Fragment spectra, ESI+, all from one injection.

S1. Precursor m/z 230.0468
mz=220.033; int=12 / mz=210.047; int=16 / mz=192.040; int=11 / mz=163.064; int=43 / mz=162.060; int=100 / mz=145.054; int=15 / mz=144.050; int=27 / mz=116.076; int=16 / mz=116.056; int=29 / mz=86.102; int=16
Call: Ion formula probably C7H13NNaO4S+. Another ion of the same compound would help confirm this. RT 160 s.

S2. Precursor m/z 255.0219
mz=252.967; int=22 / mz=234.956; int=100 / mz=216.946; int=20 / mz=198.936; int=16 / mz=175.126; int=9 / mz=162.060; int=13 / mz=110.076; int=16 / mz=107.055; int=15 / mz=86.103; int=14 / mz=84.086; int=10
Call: Likely inorganic or metal-containing ion. This scan alone may not settle the call. RT 149 s.

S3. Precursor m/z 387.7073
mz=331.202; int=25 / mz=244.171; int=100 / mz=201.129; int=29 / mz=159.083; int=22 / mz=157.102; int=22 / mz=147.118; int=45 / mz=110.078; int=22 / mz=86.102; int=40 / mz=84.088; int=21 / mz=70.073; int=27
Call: Fragments with one fitting formula: 147.118 C11H15+. No confident formula. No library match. RT 155 s.

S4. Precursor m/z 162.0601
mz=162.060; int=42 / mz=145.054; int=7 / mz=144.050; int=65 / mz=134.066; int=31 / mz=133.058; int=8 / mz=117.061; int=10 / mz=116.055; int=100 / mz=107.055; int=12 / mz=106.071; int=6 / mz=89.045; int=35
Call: Ion formula probably C6H12NO2S+. This scan alone may not settle the call. RT 160 s.

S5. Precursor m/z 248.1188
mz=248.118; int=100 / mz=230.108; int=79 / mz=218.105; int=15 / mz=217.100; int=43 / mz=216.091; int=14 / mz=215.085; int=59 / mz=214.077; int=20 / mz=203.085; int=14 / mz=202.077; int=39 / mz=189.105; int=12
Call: Mass differences fit H2O to 230.108, C2H6O to 202.077. No confident formula. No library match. RT 153 s.

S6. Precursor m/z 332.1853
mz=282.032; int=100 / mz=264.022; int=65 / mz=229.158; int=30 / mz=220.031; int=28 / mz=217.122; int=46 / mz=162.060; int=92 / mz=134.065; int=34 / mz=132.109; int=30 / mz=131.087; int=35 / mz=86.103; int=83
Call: Ion formula probably C19H26NO4+. This scan alone may not settle the call. Much of the strong signal is not assigned to this ion. RT 157 s.

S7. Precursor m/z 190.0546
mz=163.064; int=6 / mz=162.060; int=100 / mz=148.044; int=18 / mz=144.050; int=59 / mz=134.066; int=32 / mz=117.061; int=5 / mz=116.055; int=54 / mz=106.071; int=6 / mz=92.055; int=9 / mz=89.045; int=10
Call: Ion C7H12NO3S+, likely [M+H]+ of C7H11NO3S; structure open. This scan alone may not settle the call. RT 160 s.
Fragment ions: 144.050 = C6H10NOS+ (loss of CH2O2); 148.044 = C5H10NO2S+ (loss of C2H2O); 162.060 = C6H12NO2S+ (loss of CO)
Ranked candidates for C7H11NO3S [M+H]+: 10% CC(NC1CCSC1=O)C(=O)O; 9% CC1(C)SCC(C(=O)O)N1C=O; 4% 3-[formyl(methyl)amino]thiolane-3-carboxylic acid, CN(C=O)C1(C(=O)O)CCSC1; 3% 3-formyl-5,5-dimethyl-1,3-thiazolidine-4-carboxylic acid, CC1(C)SCN(C=O)C1C(=O)O; 3% 6,6-dimethyl-5-oxothiomorpholine-3-carboxylic acid, CC1(C)SCC(C(=O)O)NC1=O; 71% not listed

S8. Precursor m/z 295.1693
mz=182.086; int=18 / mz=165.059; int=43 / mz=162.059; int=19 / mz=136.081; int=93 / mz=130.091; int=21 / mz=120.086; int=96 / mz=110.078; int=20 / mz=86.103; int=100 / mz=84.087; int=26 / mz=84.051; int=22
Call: Ion formula probably C15H23N2O4+. This scan alone may not settle the call. Much of the strong signal is not assigned to this ion. RT 156 s.

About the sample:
Species: Mus musculus
Instrument: impact
Sample: material: feces; method: LC-MS C18 positive ESI, maXis Impact; infection phase: post; treatment: uninfected control; health: healthy; time: day 64 post-infection; extract: 50% methanol; latitude and longitude as deposited: 32.84 N, 117.26 W
Keywords: Chagas, fecal, Trypanosoma cruzi
Accession: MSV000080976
